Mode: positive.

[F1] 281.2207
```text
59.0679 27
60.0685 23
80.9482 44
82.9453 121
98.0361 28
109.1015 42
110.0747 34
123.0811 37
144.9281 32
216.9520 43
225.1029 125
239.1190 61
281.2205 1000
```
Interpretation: Composition C14H30N2NaO2+; not identified further. This ion alone may not settle the call. Retention 4.4 min.

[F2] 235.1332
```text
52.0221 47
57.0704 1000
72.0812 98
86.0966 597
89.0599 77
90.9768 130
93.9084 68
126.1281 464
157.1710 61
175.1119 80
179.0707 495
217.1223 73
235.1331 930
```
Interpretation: Neutral losses: C4H8 to 179.0707. Small ions: 126.1281 C8H16N+, 89.0599 C4H9O2+, 86.0966 C5H12N+, 72.0812 C4H10N+, 57.0704 C4H9+. Often a marker: 86.0966 (leucine or isoleucine immonium); isomers are possible. Retention 4.7 min.

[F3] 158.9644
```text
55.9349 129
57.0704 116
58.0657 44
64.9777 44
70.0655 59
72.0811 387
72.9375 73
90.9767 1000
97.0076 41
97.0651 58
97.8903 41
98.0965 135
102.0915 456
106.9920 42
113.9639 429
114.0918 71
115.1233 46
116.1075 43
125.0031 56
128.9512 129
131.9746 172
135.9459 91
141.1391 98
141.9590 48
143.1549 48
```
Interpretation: Reads as inorganic or metal-containing ion. (p = 0.80). Retention 4.4 min.

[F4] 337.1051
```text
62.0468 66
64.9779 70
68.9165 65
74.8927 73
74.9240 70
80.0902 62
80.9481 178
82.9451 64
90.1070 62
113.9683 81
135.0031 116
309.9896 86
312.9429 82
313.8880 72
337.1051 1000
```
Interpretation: Composition C18H18NaO5+; not identified further. This ion alone may not settle the call. Retention 4.7 min.

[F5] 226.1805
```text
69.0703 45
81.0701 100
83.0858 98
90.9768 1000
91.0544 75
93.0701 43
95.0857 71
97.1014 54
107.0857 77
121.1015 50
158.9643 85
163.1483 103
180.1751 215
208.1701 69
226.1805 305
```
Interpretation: Ion formula probably C13H24NO2+. Much of the strong signal is not assigned to this ion. Retention 4.5 min.

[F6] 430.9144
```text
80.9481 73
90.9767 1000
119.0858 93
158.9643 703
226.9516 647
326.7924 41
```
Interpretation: Reads as salt cluster ion (C6H6O12Na7+). (p = 0.84). Retention 4.5 min.

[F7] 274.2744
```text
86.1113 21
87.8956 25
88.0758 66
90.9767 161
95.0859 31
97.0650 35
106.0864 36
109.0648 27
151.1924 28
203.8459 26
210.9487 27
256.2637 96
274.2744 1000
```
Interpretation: Composition C16H36NO2+; not identified further. Retention 4.6 min.

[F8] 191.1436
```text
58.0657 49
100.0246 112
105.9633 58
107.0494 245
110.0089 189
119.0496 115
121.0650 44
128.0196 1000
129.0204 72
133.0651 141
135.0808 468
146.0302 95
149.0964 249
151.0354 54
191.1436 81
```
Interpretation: Ion formula probably C13H19O+. This spectrum alone may not be enough to confirm it. Much of the strong signal is not assigned to this ion. Retention 4.7 min.

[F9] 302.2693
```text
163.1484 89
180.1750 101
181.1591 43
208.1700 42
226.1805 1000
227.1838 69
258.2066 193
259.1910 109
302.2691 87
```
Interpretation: Composition C17H36NO3+; not identified further. This scan alone may not settle the call. Much of the strong signal is not assigned to this ion. Retention 4.5 min.

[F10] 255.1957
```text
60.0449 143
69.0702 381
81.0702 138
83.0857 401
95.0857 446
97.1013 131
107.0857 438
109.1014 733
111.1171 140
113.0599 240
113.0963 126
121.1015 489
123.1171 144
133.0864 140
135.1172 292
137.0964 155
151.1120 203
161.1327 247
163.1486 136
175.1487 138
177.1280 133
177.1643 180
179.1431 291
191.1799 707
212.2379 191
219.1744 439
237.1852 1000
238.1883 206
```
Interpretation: Ion C15H27O3+, likely [M+H]+ of C15H26O3; structure open. (p = 0.86). Retention 4.6 min.
Peaks:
  69.0702 C5H9+
  81.0702 C6H9+
  83.0857 C6H11+
  95.0857 C7H11+
  97.1013 C7H13+
  107.0857 C8H11+
  109.1014 C8H13+
  111.1171 C8H15+
  113.0599 C6H9O2+
  113.0963 C7H13O+
  121.1015 C9H13+
  123.1171 C9H15+
  135.1172 C10H15+
  137.0964 C9H13O+
  151.1120 C10H15O+
  161.1327 C12H17+ (C3H10O3 lost)
  163.1486 C12H19+ (C3H8O3 lost)
  175.1487 C13H19+ (C2H8O3 lost)
  177.1280 C12H17O+ (C3H10O2 lost)
  177.1643 C13H21+ (C2H6O3 lost)
  179.1431 C12H19O+ (C3H8O2 lost)
  191.1799 C14H23+ (CH2O2 + H2O lost)
  219.1744 C15H23O+ (2 H2O lost)
  237.1852 C15H25O2+ (H2O lost)

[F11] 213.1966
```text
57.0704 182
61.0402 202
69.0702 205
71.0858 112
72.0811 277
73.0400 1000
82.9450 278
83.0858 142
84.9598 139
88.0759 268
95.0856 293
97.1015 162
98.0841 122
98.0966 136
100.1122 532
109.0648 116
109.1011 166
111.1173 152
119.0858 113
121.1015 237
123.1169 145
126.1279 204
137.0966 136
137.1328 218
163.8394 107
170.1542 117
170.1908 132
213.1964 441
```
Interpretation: Ion C12H25N2O+, likely [M+H]+ of C12H24N2O; structure open. This scan alone may not settle the call. (p = 0.88). Retention 4.5 min.
Candidates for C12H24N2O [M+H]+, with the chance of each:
  C=CCCCCCCCCCNC(N)=O (in silico), p=0.10
  none of these, p=0.90
Peaks:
  57.0704 C4H9+
  69.0702 C5H9+
  71.0858 C5H11+
  72.0811 C4H10N+
  73.0400 C2H5N2O+
  83.0858 C6H11+
  88.0759 C4H10NO+
  95.0856 C7H11+
  97.1015 C7H13+
  98.0966 C6H12N+
  100.1122 C6H14N+
  109.0648 C7H9O+
  109.1011 C8H13+
  111.1173 C8H15+
  121.1015 C9H13+ (C3H12N2O lost)
  123.1169 C9H15+ (C3H10N2O lost)
  126.1279 C8H16N+ (C4H9NO lost)
  137.1328 C10H17+ (C2H8N2O lost)
  170.1542 C10H20NO+ (C2H5N lost)
  170.1908 C11H24N+ (HNCO lost)
  213.1964 precursor

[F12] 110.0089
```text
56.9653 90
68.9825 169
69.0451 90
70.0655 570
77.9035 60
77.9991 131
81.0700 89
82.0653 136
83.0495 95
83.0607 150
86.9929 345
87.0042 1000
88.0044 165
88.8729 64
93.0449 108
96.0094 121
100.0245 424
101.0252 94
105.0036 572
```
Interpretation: Reads as magnesium adduct ion (MgC3H4NO2+). (p = 0.78). Retention 4.4 min.

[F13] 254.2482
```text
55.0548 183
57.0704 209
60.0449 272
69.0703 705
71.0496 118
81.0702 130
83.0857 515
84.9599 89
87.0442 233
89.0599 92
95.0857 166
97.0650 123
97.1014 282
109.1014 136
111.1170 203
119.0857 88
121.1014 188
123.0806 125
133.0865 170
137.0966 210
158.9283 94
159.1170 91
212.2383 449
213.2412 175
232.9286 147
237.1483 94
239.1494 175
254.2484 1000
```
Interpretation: Ion C16H32NO+, likely [M+H]+ of C16H31NO; structure open. (p = 0.87). Retention 4.4 min.
Candidates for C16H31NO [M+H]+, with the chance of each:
  N-[(E)-tetradec-2-enyl]acetamide, CCCCCCCCCCCC=CCNC(C)=O, p=0.22
  none of these, p=0.78
Peaks:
  55.0548 C4H7+
  57.0704 C4H9+
  60.0449 C2H6NO+
  69.0703 C5H9+
  71.0496 C4H7O+
  81.0702 C6H9+
  83.0857 C6H11+
  95.0857 C7H11+
  97.0650 C6H9O+
  97.1014 C7H13+
  109.1014 C8H13+
  111.1170 C8H15+
  119.0857 C9H11+
  121.1014 C9H13+
  123.0806 C8H11O+
  137.0966 C9H13O+
  212.2383 C14H30N+ (C2H2O lost)
  254.2484 precursor

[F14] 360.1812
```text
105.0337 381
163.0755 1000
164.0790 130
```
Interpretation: [M+NH4]+ of C20H22O5; best candidate, uncertain: Di(propylene glycol) dibenzoate, CC(COCC(C)OC(=O)c1ccccc1)OC(=O)c1ccccc1. Likely class: Benzene and substituted derivatives. (p = 0.55). Retention 4.4 min.
Candidates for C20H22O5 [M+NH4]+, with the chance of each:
  Di(propylene glycol) dibenzoate, CC(COCC(C)OC(=O)c1ccccc1)OC(=O)c1ccccc1, p=0.55
  2-(2-benzoyloxypropoxy)propyl benzoate, CC(COC(=O)c1ccccc1)OCC(C)OC(=O)c1ccccc1, p=0.14
  2-(1-benzoyloxypropan-2-yloxy)propyl benzoate, CC(COC(=O)c1ccccc1)OC(C)COC(=O)c1ccccc1, p=0.06
  3-(3-benzoyloxypropoxy)propyl benzoate, O=C(OCCCOCCCOC(=O)c1ccccc1)c1ccccc1, p=0.04
  none of these, p=0.21
Peaks:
  105.0337 C7H5O+
  163.0755 C10H11O2+

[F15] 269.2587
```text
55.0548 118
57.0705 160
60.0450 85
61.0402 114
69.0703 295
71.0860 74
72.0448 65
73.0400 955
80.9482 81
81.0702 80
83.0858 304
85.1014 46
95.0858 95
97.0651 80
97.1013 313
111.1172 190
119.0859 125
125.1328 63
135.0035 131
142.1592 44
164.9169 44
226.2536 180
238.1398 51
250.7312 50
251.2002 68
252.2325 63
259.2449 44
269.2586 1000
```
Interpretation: Ion C16H33N2O+, likely [M+H]+ of C16H32N2O; structure open. (p = 0.78). Retention 4.7 min.
Peaks:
  55.0548 C4H7+
  57.0705 C4H9+
  60.0450 C2H6NO+
  69.0703 C5H9+
  71.0860 C5H11+
  72.0448 C3H6NO+
  73.0400 C2H5N2O+
  81.0702 C6H9+
  83.0858 C6H11+
  85.1014 C6H13+
  95.0858 C7H11+
  97.0651 C6H9O+
  97.1013 C7H13+
  111.1172 C8H15+
  119.0859 C9H11+
  125.1328 C9H17+
  142.1592 C9H20N+
  226.2536 C15H32N+ (HNCO lost)
  252.2325 C16H30NO+ (NH3 lost)
  269.2586 precursor

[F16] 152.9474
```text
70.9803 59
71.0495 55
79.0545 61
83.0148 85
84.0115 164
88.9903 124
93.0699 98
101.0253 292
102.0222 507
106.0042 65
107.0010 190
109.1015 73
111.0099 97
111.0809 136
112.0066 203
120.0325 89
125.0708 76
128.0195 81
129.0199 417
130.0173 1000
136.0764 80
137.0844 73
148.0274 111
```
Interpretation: Unassigned. Retention 4.4 min.

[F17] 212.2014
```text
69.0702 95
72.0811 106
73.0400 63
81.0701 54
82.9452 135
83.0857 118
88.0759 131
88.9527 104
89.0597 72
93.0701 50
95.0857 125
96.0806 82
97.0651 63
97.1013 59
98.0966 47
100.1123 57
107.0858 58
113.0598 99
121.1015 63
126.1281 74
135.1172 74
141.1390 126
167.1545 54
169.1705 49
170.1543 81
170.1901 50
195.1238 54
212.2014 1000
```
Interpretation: Ion formula probably C13H26NO+. (p = 0.56). Retention 4.7 min.
Peaks:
  69.0702 C5H9+
  72.0811 C4H10N+
  81.0701 C6H9+
  83.0857 C6H11+
  88.0759 C4H10NO+
  93.0701 C7H9+
  95.0857 C7H11+
  96.0806 C6H10N+
  97.0651 C6H9O+
  97.1013 C7H13+
  98.0966 C6H12N+
  100.1123 C6H14N+
  107.0858 C8H11+
  126.1281 C8H16N+ (C5H10O lost)
  135.1172 C10H15+ (C3H11NO lost)
  170.1543 C10H20NO+ (C3H6 lost)
  170.1901 C11H24N+ (C2H2O lost)
  212.2014 precursor

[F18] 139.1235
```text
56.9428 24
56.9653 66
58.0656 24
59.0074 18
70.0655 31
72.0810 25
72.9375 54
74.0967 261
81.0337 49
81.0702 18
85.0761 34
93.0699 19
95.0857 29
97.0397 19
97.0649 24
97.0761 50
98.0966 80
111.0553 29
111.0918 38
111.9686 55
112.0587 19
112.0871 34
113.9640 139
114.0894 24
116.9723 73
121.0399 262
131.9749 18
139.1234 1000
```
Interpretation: Ion formula probably C8H15N2+. May be an in-source fragment. Retention 4.8 min.

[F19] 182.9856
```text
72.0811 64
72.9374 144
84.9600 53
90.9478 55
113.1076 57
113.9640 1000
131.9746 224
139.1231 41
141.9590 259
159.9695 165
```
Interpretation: Reads as inorganic or metal-containing ion. (p = 0.80). Retention 4.4 min.

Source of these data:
Instrument: Q Exactive
Run type: blank
Project: U19 T1000 Serum Untargeted Metabolomics
Keywords: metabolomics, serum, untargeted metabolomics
